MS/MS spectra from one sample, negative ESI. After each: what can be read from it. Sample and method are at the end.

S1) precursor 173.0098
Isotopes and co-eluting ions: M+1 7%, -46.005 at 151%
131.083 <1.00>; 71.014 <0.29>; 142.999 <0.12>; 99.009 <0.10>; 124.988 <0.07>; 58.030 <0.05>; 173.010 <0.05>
Composition C6H5O6-; not identified further. Much of the strong signal is not assigned to this ion. It comes off at 83 s. CE 40.

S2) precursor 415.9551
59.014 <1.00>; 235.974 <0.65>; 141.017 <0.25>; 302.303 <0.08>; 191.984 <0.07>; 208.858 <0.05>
Likely salt cluster ion: C8H14NO10PNaK2-. Confidence 0.92. It comes off at 83 s. CE 40.

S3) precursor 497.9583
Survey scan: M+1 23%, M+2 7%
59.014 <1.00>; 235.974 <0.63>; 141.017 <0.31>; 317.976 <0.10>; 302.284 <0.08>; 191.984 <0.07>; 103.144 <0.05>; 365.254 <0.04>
Likely salt cluster ion: C10H17NO12PNa2K2-. Confidence 0.69. It comes off at 83 s. CE 40.

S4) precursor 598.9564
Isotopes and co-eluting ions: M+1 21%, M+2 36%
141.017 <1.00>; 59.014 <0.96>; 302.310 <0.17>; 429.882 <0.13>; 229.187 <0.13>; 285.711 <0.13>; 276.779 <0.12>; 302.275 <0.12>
Likely salt cluster ion: C12H21O16PNa3K2-. This scan alone may not settle the call. Confidence 0.82. It comes off at 83 s. CE 40.

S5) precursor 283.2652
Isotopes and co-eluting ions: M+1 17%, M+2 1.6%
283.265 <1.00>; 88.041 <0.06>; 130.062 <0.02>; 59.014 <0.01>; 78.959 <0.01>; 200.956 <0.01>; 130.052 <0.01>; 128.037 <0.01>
Composition C18H35O2-; not identified further. It comes off at 84 s. CE 40.

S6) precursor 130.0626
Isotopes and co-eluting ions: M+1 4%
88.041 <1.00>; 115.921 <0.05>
Likely formula C4H9N3O2 ([M-H]-, ion C4H8N3O2-). Confidence 0.81. It comes off at 84 s. CE 40.
Ranked candidates for C4H9N3O2 [M-H]-: Creatine, CN(CC(=O)O)C(=N)N, p=14%; not listed, p=86%

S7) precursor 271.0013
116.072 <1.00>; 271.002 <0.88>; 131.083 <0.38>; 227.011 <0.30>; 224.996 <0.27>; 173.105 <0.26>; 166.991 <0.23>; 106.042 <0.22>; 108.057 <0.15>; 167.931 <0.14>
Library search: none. No confident formula. The spectrum may be mixed. It comes off at 84 s. CE 40.

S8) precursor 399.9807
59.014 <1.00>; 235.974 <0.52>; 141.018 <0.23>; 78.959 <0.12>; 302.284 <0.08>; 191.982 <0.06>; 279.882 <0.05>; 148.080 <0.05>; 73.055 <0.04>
Likely salt cluster ion: C8H14NO10PNa2K-. Confidence 0.84. It comes off at 84 s. CE 40.

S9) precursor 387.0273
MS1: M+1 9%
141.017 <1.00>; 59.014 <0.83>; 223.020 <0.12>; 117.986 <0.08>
Likely salt cluster ion: C10H15O10Na4-. Confidence 0.86. It comes off at 84 s. CE 40.

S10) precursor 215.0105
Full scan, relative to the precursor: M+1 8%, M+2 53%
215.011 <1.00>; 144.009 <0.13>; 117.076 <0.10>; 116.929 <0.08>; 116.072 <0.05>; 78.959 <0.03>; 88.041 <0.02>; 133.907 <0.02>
Ion formula probably C10H3N2O4-. This scan alone may not settle the call. It comes off at 85 s. CE 40.

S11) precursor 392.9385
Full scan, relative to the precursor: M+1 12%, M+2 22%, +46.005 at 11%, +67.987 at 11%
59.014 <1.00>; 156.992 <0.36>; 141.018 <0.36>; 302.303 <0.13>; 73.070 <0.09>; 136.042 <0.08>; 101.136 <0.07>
Likely salt cluster ion: C6H13O11PNaK2-. Confidence 0.94. It comes off at 85 s. CE 40.

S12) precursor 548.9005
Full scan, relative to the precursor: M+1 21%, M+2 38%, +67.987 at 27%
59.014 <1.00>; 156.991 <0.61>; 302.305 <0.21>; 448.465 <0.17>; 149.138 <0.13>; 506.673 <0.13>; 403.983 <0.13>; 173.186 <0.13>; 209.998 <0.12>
Likely salt cluster ion: C6H8O14F6P2Na3-. This scan alone may not settle the call. Confidence 0.87. It comes off at 85 s. CE 40.

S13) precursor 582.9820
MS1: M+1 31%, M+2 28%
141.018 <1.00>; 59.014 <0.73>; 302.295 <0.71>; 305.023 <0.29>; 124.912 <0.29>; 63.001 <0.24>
Likely salt cluster ion: C12H21O16PNa4K-. Confidence 0.59. It comes off at 85 s. CE 40.

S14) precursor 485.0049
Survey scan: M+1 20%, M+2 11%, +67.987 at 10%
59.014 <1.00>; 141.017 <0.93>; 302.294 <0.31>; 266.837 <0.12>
Likely salt cluster ion: C10H18O14PNa4-. Confidence 0.62. It comes off at 85 s. CE 40.

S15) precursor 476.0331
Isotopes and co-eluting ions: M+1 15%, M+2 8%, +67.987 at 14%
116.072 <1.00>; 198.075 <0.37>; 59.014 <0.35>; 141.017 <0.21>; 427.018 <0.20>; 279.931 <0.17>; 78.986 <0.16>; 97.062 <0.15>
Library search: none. No confident formula. It comes off at 85 s. CE 40.

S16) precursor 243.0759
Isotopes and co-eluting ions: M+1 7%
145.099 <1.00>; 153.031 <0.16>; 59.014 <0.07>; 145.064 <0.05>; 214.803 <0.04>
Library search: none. Ranked ion formulas (unconfirmed): C6H16N2O6P-, score 0.85. Top candidate: [M-H]- of C6H17N2O6P. Mass differences fit H3PO4 to 145.099. It comes off at 86 s. CE 40.

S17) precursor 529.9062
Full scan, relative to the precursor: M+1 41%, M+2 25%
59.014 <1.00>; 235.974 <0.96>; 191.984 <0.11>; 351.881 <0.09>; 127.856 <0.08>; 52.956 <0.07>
Likely salt cluster ion: C6H11NO16P2Na5-. Confidence 0.69. It comes off at 86 s. CE 40.

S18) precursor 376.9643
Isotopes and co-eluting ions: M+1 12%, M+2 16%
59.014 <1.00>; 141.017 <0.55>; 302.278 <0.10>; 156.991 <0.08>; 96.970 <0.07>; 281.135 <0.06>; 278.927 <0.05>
Likely salt cluster ion: C8H13O9Na2K2-. Confidence 0.87. It comes off at 86 s. CE 40.

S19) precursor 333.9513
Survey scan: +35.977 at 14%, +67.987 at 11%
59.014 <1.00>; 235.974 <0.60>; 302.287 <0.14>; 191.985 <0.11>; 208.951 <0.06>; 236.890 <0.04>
Likely salt cluster ion: C6H11NO8PK2-. Confidence 0.95. It comes off at 87 s. CE 40.

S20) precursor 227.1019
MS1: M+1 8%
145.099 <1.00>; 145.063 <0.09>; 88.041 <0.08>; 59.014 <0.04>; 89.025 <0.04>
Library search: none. No confident formula. It comes off at 87 s. CE 40.

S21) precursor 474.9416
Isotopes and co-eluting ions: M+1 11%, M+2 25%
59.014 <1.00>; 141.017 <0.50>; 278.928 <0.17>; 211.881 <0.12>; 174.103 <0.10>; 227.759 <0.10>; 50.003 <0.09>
Likely salt cluster ion: C8H16O13PNa2K2-. Confidence 0.78. It comes off at 87 s. CE 40.

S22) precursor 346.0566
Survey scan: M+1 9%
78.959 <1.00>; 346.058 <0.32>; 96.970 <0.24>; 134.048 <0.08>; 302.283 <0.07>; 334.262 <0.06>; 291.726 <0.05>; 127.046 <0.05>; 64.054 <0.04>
[M-H]- of C10H14N5O7P, probably adenosine 5'-monophosphate, Nc1ncnc2c1ncn2C1OC(COP(=O)(O)O)C(O)C1O. Class: Purine nucleotides. Confidence 0.84. It comes off at 87 s. CE 40.
Ranked candidates for C10H14N5O7P [M-H]-: adenosine 5'-monophosphate, Nc1ncnc2c1ncn2C1OC(COP(=O)(O)O)C(O)C1O, p=84%; not listed, p=16%

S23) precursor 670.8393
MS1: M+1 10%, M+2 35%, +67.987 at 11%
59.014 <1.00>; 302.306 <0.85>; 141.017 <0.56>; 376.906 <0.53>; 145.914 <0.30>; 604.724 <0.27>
Likely salt cluster ion: C10H4O10ClF12Na2K2-. Confidence 0.66. It comes off at 87 s. CE 40.

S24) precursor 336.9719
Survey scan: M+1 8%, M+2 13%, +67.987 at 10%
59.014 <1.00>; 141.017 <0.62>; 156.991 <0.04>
Likely salt cluster ion: C8H12O8NaK2-. Confidence 0.82. It comes off at 87 s. CE 40.

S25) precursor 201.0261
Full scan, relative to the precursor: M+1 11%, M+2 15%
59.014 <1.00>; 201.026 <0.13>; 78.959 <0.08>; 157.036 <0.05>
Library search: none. Ranked ion formulas (unconfirmed): C5H13O4S2-, score 0.17. It comes off at 88 s. CE 40.

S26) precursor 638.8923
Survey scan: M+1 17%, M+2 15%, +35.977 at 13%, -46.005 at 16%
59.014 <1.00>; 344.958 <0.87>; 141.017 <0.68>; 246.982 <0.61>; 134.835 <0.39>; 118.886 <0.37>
Likely salt cluster ion: C10H12O18ClNa8-. Confidence 0.60. It comes off at 88 s. CE 40.

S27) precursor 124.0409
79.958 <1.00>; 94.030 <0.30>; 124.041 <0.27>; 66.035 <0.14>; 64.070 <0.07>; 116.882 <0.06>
Composition C6H6NO2-; not identified further. This scan alone may not settle the call. The spectrum may be mixed. It comes off at 89 s. CE 40.

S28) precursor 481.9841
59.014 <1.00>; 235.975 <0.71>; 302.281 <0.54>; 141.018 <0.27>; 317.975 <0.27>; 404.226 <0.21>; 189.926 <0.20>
Likely salt cluster ion: C10H17NO12PNa3K-. This scan alone may not settle the call. Confidence 0.71. It comes off at 89 s. CE 40.

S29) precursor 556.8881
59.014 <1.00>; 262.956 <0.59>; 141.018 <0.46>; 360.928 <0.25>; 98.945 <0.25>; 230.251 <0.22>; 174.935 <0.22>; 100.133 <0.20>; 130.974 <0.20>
Likely salt cluster ion: C8H7O14ClF3Na6-. Confidence 0.61. The spectrum may be mixed. It comes off at 89 s. CE 40.

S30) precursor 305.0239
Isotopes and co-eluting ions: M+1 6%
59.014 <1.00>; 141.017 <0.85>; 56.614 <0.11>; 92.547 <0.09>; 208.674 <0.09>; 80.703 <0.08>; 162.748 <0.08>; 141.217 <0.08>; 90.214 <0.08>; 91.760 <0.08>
Likely salt cluster ion: C8H12O8Na3-. Confidence 0.97. It comes off at 89 s. CE 40.

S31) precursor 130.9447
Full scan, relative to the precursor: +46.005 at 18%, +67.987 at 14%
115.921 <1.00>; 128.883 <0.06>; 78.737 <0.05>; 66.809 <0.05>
Reads as inorganic or metal-containing ion. This scan alone may not settle the call. Confidence 0.78. It comes off at 89 s. CE 40.

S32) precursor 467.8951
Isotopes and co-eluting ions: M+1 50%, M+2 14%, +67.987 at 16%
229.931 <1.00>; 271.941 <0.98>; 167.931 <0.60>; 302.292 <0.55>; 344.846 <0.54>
Reads as inorganic or metal-containing ion. Confidence 0.65. It comes off at 91 s. CE 40.

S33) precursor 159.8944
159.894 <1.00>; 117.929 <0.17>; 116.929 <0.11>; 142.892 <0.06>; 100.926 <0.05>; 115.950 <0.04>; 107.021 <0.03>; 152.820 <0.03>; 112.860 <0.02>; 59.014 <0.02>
Reads as inorganic or metal-containing ion. Confidence 0.80. It comes off at 91 s. CE 40.

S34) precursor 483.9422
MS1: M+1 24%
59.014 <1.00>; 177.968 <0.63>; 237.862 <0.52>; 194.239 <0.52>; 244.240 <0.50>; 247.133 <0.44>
[M-H]- of C18H17Br2NO5; best candidate, uncertain: Eprotirome, CC(C)c1cc(Oc2c(Br)cc(NC(=O)CC(=O)O)cc2Br)ccc1O. Much of the strong signal is not assigned to this ion. It comes off at 91 s. CE 40.

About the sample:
Organism or sample type: Mus musculus
MS platform: Thermo Q Exactive HF hybrid Orbitrap
Preparation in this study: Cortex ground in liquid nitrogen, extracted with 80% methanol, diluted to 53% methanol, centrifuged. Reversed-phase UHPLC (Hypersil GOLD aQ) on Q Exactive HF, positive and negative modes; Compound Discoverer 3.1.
Sample metadata: genotype: FMR1 knockout; material: anterior cingulate cortex; chromatography: Reversed phase; Thermo Hypersil GOLD aQ (100 x 2.1mm,1.9um)
Study: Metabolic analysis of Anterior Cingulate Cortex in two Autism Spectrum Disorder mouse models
